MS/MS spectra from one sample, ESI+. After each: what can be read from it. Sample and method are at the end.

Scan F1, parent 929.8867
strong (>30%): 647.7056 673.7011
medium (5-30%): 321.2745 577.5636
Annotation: Best ion formula, uncertain: C61H117O5+. This scan alone may not settle the call. Retention time: 74.2 min.

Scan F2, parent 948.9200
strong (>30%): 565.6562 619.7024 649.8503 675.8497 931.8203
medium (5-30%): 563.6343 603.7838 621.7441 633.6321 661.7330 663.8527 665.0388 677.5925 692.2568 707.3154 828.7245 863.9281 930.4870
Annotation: Best ion formula, uncertain: C61H120NO5+. The selected precursor is its M+2 isotope peak. Retention time: 74.2 min.

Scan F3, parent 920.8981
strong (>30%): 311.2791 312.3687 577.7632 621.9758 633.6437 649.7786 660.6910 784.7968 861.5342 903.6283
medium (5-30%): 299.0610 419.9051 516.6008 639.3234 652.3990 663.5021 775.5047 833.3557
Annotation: Best ion formula, uncertain: C59H118NO5+. This scan alone may not settle the call. Retention time: 74.4 min.

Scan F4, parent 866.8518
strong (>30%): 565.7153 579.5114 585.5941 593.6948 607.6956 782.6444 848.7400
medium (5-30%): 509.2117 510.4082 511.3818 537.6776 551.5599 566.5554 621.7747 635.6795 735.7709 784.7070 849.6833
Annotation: Best ion formula, uncertain: C55H112NO5+. This scan alone may not settle the call. Some main peaks are unassigned, so the spectrum may be mixed. Retention time: 74.5 min.

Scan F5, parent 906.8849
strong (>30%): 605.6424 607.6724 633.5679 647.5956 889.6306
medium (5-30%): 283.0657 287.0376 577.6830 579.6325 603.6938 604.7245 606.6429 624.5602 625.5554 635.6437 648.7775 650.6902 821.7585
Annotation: Best ion formula, uncertain: C58H116NO5+. This scan alone may not settle the call. Retention time: 74.3 min.

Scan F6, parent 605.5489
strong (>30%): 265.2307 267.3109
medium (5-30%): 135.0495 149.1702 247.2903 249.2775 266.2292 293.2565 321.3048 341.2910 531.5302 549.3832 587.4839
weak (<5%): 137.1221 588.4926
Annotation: Best ion formula, uncertain: C39H73O4+. This scan alone may not settle the call. Some main peaks are unassigned, so the spectrum may be mixed. Retention time: 74.1 min.

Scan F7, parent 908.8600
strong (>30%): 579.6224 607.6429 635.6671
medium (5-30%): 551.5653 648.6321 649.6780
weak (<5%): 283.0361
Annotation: Best ion formula, uncertain: C57H114NO6+. Retention time: 74.5 min.

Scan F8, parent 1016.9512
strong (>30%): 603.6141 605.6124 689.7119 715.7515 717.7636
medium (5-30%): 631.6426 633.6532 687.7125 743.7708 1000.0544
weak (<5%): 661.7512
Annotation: Composition C65H126NO6+; not identified further. This scan alone may not settle the call. Retention time: 74.6 min.

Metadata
Source: Homo sapiens
Instrument: LTQ Orbitrap Velos
Preparation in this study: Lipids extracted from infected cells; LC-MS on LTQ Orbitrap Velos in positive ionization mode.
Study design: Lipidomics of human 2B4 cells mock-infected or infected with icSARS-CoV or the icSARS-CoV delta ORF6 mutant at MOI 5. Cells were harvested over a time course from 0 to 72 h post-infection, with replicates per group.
This injection: treatment: mock infection; dose: MOI 5; material: cells; time: 48 h post-infection; method: lipidomics, positive ionization, LTQ Orbitrap Velos; strain: 2B4
Project: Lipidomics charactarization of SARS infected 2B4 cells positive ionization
Keywords: proteomics
Repository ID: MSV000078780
